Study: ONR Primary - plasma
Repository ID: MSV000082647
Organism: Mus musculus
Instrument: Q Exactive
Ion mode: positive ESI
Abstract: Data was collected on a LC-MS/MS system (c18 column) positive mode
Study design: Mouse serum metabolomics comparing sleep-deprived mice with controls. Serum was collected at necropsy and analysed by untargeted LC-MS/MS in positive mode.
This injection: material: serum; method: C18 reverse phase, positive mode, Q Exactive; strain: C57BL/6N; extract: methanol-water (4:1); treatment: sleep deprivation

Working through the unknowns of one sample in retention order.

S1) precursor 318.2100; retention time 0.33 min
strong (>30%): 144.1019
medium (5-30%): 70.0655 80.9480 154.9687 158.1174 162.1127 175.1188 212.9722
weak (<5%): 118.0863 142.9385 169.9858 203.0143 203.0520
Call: Fragments with one fitting formula: 162.1127 C7H16NO3+, 158.1174 C8H16NO2+, 144.1019 C7H14NO2+, 70.0655 C4H8N+. Candidate ion formulas, none certain: C16H32NO3S+ (43% of fragment height).

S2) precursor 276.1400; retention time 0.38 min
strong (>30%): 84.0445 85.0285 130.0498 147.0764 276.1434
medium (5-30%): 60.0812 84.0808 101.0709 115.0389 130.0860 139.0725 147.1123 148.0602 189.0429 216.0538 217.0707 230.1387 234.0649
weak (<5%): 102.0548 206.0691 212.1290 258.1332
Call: Fragments with one fitting formula: 84.0808 C5H10N+, 84.0445 C4H6NO+, 60.0812 C3H10N+.

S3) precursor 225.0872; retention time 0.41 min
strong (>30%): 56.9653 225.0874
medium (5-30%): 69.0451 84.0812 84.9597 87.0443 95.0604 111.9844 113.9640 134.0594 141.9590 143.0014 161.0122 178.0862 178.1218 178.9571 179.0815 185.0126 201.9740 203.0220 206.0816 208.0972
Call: The ion is C10H13N2O4+. A better scan would help confirm this.

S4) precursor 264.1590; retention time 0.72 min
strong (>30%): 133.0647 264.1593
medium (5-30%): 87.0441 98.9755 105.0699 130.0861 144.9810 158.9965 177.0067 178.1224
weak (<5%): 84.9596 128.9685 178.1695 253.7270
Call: C15H22NO3+; most likely C15H21NO3 as [M+H]+. No structure assigned. Estimated probability 0.90.
Peak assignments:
  m/z 87.0441 C4H7O2+
  m/z 105.0699 C8H9+
  m/z 130.0861 C6H12NO2+
  m/z 133.0647 C9H9O+
  m/z 178.1224 C11H16NO+ (loss of C4H6O2)
  m/z 264.1593 C15H22NO3+ precursor

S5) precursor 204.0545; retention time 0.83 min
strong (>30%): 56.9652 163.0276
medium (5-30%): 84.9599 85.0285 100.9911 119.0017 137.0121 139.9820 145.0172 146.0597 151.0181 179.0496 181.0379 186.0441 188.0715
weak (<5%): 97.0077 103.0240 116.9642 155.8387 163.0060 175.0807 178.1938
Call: Losses from the precursor: H2O to 186.0441. Fragments with one fitting formula: 85.0285 C4H5O2+.

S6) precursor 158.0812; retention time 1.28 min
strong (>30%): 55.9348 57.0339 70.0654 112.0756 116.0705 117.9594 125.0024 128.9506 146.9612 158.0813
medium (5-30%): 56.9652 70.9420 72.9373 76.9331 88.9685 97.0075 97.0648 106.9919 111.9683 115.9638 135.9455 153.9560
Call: Tentatively N-acetylproline, CC(=O)N1CCCC1C(=O)O (C7H11NO3, [M+H]+). Much of the strong signal is not assigned to this ion.

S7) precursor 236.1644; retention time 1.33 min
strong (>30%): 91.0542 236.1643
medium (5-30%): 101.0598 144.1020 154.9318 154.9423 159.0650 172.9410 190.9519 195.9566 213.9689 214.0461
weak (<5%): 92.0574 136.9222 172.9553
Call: Best ion formula, uncertain: C14H22NO2+. The call may need more than this one scan. Estimated probability 0.81.
Peak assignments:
  m/z 91.0542 C7H7+
  m/z 101.0598 C5H9O2+
  m/z 144.1020 C7H14NO2+ (loss of C7H8)
  m/z 236.1643 C14H22NO2+ precursor
Possible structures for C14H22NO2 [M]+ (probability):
  0.12 C[N+](C)(CCCCC(=O)O)Cc1ccccc1 (in silico)
  0.88 not listed

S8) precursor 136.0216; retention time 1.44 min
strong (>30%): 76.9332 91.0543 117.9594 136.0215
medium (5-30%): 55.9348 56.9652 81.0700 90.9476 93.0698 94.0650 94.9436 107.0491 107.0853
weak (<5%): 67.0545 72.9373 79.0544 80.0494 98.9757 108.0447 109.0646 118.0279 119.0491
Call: Likely inorganic or metal-containing ion. Estimated probability 0.80.
